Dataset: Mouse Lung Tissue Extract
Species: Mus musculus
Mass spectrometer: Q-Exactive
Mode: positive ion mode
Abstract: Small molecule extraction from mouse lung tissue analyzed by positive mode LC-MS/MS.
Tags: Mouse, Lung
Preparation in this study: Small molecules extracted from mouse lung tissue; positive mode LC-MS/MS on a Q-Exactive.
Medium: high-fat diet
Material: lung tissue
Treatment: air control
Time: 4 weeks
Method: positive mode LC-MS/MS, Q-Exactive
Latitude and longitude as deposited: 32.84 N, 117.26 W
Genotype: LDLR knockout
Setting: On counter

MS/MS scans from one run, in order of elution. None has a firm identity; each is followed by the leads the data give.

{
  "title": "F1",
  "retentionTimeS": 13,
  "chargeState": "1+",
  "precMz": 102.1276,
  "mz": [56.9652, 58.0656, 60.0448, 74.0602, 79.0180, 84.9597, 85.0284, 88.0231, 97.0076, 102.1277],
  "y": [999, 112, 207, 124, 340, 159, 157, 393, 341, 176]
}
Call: Ion formula probably C6H16N+. Much of the strong signal is not assigned to this ion.

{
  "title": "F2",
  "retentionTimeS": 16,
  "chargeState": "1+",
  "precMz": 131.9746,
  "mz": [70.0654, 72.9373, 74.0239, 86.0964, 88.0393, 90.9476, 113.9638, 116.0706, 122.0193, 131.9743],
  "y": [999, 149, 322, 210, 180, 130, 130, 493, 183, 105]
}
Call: Reads as inorganic or metal-containing ion. This scan alone may not settle the call. Estimated probability 0.70.

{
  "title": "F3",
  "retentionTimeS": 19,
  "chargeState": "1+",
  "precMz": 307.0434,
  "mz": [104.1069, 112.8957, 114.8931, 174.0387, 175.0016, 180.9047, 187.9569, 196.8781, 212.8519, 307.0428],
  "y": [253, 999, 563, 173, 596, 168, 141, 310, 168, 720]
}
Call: Reads as inorganic or metal-containing ion. Estimated probability 0.80.

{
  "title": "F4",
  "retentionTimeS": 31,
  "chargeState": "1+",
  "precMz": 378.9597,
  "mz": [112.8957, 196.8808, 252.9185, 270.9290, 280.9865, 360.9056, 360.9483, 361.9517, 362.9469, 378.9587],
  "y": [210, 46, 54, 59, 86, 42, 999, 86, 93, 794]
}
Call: Reads as inorganic or metal-containing ion. Estimated probability 0.80.

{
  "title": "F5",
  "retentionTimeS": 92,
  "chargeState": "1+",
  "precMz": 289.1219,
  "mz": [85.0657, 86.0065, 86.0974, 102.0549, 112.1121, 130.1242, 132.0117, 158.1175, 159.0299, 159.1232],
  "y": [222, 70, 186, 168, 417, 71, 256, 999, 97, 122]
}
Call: Small ions: 112.1121 C7H14N+, 102.0549 C4H8NO2+, 86.0974 C5H12N+, 85.0657 C5H9O+. Possible markers: 86.0974 (leucine or isoleucine immonium). Candidate ion formulas, none certain: C12H21N2O4S+ 0.32. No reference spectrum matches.

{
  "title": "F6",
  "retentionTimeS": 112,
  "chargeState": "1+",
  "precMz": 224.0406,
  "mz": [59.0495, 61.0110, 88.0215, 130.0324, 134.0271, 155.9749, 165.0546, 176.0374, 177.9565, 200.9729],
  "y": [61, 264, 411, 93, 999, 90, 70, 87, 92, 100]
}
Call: Ion C7H14NO3S2+, likely [M+H]+ of C7H13NO3S2; structure open. Class: Carboxylic acids and derivatives. Estimated probability 0.85.
Chance of each structure for C7H13NO3S2 [M+H]+: 0.45 2-acetamido-3-(methylsulfanylmethylsulfanyl)propanoic acid, CSCSCC(NC(C)=O)C(=O)O; 0.55 other
Annotated peaks: 176.0374: C6H10NO3S+ (CH4S lost); 134.0271: C4H8NO2S+ (C3H6OS lost); 130.0324: C5H8NOS+ (C2H6O2S lost); 88.0215: C3H6NS+; 61.0110: C2H5S+; 59.0495: C3H7O+

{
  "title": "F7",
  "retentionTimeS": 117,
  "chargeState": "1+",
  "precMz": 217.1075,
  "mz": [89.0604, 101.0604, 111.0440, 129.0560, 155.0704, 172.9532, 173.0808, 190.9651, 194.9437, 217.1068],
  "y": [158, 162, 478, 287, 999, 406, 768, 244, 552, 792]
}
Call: [M+H]+ of C10H16O5; best candidate, uncertain: Lactone G (AA-DEG), O=C1CCCCC(=O)OCCOCCO1. Estimated probability 0.60.
Chance of each structure for C10H16O5 [M+H]+: 0.60 Lactone G (AA-DEG), O=C1CCCCC(=O)OCCOCCO1; 0.40 other
Annotated peaks: 217.1068: C10H17O5+ (precursor); 173.0808: C8H13O4+ (C2H4O lost); 155.0704: C8H11O3+ (C2H6O2 lost); 111.0440: C6H7O2+; 101.0604: C5H9O2+; 89.0604: C4H9O2+

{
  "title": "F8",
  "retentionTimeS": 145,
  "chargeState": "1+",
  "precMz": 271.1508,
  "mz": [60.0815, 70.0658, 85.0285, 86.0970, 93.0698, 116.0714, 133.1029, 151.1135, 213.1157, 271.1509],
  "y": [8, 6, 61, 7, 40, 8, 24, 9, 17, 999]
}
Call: Small ions: 93.0698 C7H9+, 70.0658 C4H8N+, 60.0815 C3H10N+. Formula: undetermined. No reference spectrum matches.

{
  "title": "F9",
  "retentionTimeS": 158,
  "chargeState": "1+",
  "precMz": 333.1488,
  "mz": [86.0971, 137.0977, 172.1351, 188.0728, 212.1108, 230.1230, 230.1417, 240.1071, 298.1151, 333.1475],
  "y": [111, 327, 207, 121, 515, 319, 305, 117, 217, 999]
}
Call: Ion C14H25N2O5S+, likely [M+H]+ of C14H24N2O5S; structure open. Class: Carboxylic acids and derivatives. Estimated probability 0.87.
Chance of each structure for C14H24N2O5S [M+H]+: 0.17 O=C(O)CCCCCCCC1NC(C(=O)NCC(=O)O)CS1 (in silico); 0.83 other
Annotated peaks: 333.1475: C14H25N2O5S+ (precursor); 230.1417: C14H18N2O+•; 212.1108: C11H18NOS+; 188.0728: C8H14NO2S+; 86.0971: C5H12N+

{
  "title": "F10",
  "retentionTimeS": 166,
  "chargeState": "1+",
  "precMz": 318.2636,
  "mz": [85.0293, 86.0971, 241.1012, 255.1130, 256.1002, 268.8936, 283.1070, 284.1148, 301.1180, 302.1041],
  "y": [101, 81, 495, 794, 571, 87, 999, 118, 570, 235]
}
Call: Small ions: 86.0971 C5H12N+, 85.0293 C4H5O2+. Formula: undetermined. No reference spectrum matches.

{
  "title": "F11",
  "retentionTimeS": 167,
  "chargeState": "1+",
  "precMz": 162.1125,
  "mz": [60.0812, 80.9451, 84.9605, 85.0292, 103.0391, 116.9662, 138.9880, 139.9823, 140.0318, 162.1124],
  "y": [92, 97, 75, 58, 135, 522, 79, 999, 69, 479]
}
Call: Composition C7H16NO3+; not identified further. Much of the strong signal is not assigned to this ion.

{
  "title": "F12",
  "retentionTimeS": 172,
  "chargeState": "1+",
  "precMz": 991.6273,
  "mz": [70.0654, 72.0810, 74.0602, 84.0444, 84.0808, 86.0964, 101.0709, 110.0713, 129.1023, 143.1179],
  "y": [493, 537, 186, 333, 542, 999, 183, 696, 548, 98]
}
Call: Small ions: 101.0709 C4H9N2O+, 86.0964 C5H12N+, 84.0808 C5H10N+, 84.0444 C4H6NO+, 74.0602 C3H8NO+, 72.0810 C4H10N+, 70.0654 C4H8N+. Possible markers: 86.0964 (leucine or isoleucine immonium), 84.0808 (lysine or pipecolate immonium), 84.0444 (glutamate or glutamine fragment). Formula: undetermined. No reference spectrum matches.

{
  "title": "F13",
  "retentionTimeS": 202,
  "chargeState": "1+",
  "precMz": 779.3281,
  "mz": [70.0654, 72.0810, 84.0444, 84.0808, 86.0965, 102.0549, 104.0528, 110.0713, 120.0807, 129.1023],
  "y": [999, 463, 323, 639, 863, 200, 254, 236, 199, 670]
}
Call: Small ions: 120.0807 C8H10N+, 102.0549 C4H8NO2+, 86.0965 C5H12N+, 84.0808 C5H10N+, 84.0444 C4H6NO+, 72.0810 C4H10N+, 70.0654 C4H8N+. Possible markers: 120.0807 (phenylalanine immonium), 86.0965 (leucine or isoleucine immonium), 84.0808 (lysine or pipecolate immonium). Formula: undetermined. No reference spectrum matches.

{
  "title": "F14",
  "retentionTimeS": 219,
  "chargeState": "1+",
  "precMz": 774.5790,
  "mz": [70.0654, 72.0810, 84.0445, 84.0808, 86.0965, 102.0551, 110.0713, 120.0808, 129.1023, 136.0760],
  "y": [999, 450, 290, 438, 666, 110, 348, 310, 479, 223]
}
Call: Small ions: 120.0808 C8H10N+, 102.0551 C4H8NO2+, 86.0965 C5H12N+, 84.0808 C5H10N+, 84.0445 C4H6NO+, 72.0810 C4H10N+, 70.0654 C4H8N+. Possible markers: 120.0808 (phenylalanine immonium), 86.0965 (leucine or isoleucine immonium), 84.0808 (lysine or pipecolate immonium). Formula: undetermined. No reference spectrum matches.

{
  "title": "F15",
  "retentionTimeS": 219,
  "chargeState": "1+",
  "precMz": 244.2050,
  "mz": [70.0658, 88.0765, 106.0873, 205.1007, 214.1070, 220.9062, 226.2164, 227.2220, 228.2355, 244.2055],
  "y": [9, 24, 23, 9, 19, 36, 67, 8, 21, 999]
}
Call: Small ions: 106.0873 C4H12NO2+, 70.0658 C4H8N+. Formula: undetermined. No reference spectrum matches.

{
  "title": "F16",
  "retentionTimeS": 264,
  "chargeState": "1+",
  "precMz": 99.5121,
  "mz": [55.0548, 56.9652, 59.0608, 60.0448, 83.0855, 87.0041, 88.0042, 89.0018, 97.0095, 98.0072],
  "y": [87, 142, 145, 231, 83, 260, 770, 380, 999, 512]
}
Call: Formula: undetermined. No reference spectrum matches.

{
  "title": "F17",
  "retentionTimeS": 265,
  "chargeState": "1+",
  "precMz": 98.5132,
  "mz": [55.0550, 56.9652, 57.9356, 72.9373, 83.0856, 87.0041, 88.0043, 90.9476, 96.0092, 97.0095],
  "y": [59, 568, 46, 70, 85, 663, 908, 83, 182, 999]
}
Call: Formula: undetermined. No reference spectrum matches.

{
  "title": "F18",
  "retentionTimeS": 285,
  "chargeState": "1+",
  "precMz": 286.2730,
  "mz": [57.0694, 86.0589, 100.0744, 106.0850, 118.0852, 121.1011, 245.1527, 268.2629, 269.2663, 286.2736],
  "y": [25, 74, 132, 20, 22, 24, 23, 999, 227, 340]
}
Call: Ion C17H36NO2+, likely [M+H]+ of C17H35NO2; structure open. Estimated probability 0.88.
Annotated peaks: 286.2736: C17H36NO2+ (precursor); 268.2629: C17H34NO+ (H2O lost)

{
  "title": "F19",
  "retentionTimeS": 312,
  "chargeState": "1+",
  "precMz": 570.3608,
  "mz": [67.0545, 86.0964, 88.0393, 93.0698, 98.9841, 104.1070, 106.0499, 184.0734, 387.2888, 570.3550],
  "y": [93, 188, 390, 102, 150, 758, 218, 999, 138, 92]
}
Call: Small ions: 106.0499 C3H8NO3+, 104.1070 C5H14NO+, 93.0698 C7H9+, 88.0393 C3H6NO2+, 86.0964 C5H12N+, 67.0545 C5H7+. Possible markers: 104.1070 (choline). Formula: undetermined. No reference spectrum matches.

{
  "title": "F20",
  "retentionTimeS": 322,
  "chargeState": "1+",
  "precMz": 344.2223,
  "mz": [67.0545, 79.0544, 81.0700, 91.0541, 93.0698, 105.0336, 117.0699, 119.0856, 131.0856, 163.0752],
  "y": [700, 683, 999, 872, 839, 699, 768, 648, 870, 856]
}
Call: Candidate ion formulas, none certain: C21H30NO3+ 0.81. Top candidate: [M+H]+ of C21H29NO3. Assuming C21H30NO3+: assigned ions: 163.0752 C10H11O2+, 131.0856 C10H11+, 119.0856 C9H11+, 117.0699 C9H9+, 105.0336 C7H5O+, 93.0698 C7H9+, 91.0541 C7H7+, 81.0700 C6H9+, 79.0544 C6H7+, 67.0545 C5H7+. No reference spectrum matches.

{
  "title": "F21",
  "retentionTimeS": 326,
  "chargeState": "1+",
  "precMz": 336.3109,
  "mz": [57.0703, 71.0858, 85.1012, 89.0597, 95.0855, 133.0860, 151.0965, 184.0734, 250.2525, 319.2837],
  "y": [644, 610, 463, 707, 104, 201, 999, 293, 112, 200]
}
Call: [M+NH4]+ of C18H38O4; probably Triethylene Glycol Monododecyl Ether, CCCCCCCCCCCCOCCOCCOCCO or a near isomer. Class: Organooxygen compounds. Estimated probability 0.76.
Chance of each structure for C18H38O4 [M+NH4]+: 0.76 Triethylene Glycol Monododecyl Ether, CCCCCCCCCCCCOCCOCCOCCO; 0.03 2-[2-[2-(10-methylundecoxy)ethoxy]ethoxy]ethanol, CC(C)CCCCCCCCCOCCOCCOCCO; 0.21 other
Annotated peaks: 319.2837: C18H39O4+ (NH3 lost); 250.2525: C17H32N+ (CH10O4 lost); 151.0965: C6H15O4+; 95.0855: C7H11+; 85.1012: C6H13+; 71.0858: C5H11+; 57.0703: C4H9+

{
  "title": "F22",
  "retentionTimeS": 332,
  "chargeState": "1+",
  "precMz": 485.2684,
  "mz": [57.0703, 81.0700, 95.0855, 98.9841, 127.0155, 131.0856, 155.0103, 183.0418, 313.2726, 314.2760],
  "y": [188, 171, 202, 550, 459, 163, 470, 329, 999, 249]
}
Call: Tentatively CCC=CCC=CCC=CCC=CCC=CCCCC(=O)OCC(O)COP(=O)(O)OCC or a related isomer (C25H41O7P, [M+H]+). Estimated probability 0.56.
Chance of each structure for C25H41O7P [M+H]+: 0.56 CCC=CCC=CCC=CCC=CCC=CCCCC(=O)OCC(O)COP(=O)(O)OCC; 0.03 CCC=CCC=CCC=CCC=CCC=CCCCC(=O)OC(CO)COP(=O)(O)OCC (in silico); 0.41 other
Annotated peaks: 313.2726: C19H37O3+; 183.0418: C5H12O5P+; 155.0103: C3H8O5P+; 131.0856: C10H11+; 127.0155: C2H8O4P+; 98.9841: H4O4P+; 95.0855: C7H11+; 81.0700: C6H9+; 57.0703: C4H9+

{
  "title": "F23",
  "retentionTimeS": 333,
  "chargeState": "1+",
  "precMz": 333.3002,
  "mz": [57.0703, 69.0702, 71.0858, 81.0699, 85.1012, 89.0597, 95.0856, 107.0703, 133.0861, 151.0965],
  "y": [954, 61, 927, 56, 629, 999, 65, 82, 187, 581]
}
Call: Tentatively 2-[2-(2-tridecoxyethoxy)ethoxy]ethanol, CCCCCCCCCCCCCOCCOCCOCCO or a related isomer (C19H40O4, [M+H]+). Class: Organooxygen compounds. Estimated probability 0.64.
Chance of each structure for C19H40O4 [M+H]+: 0.64 2-[2-(2-tridecoxyethoxy)ethoxy]ethanol, CCCCCCCCCCCCCOCCOCCOCCO; 0.04 2-[2-[2-(11-methyldodecoxy)ethoxy]ethoxy]ethanol, CC(C)CCCCCCCCCCOCCOCCOCCO; 0.32 other
Annotated peaks: 151.0965: C6H15O4+; 107.0703: C4H11O3+; 95.0856: C7H11+; 85.1012: C6H13+; 81.0699: C6H9+; 71.0858: C5H11+; 69.0702: C5H9+; 57.0703: C4H9+

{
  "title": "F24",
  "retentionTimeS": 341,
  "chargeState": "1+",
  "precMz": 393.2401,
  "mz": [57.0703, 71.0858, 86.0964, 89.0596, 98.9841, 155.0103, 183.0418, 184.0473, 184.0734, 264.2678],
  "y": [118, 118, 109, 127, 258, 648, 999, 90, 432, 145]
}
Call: Small ions: 89.0596 C4H9O2+, 86.0964 C5H12N+, 71.0858 C5H11+, 57.0703 C4H9+. Formula: undetermined. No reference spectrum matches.

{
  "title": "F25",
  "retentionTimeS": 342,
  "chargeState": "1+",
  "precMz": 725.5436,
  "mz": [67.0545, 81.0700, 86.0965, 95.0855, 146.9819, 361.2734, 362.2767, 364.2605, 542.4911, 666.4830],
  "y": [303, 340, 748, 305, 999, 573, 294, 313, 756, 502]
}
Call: Small ions: 95.0855 C7H11+, 86.0965 C5H12N+, 81.0700 C6H9+, 67.0545 C5H7+. Formula: undetermined. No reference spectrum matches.

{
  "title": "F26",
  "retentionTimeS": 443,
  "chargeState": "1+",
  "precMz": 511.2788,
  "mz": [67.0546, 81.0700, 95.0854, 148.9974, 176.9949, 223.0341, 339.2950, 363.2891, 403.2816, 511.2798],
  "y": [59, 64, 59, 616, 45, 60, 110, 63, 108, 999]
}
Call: Small ions: 95.0854 C7H11+, 81.0700 C6H9+, 67.0546 C5H7+. Formula: undetermined. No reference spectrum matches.

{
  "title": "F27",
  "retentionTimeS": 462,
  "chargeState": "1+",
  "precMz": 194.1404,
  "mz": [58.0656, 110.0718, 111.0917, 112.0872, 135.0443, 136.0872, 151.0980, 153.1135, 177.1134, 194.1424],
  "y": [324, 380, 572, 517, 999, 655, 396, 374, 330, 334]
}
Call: Ion formula probably C9H16N5+. Estimated probability 0.83.
Annotated peaks: 153.1135: C7H13N4+ (C2H3N lost); 151.0980: C7H11N4+ (C2H5N lost); 136.0872: C7H10N3+ (C2H6N2 lost); 112.0872: C5H10N3+ (C4H6N2 lost); 111.0917: C6H11N2+ (C3H5N3 lost); 110.0718: C5H8N3+ (C4H8N2 lost); 58.0656: C3H8N+
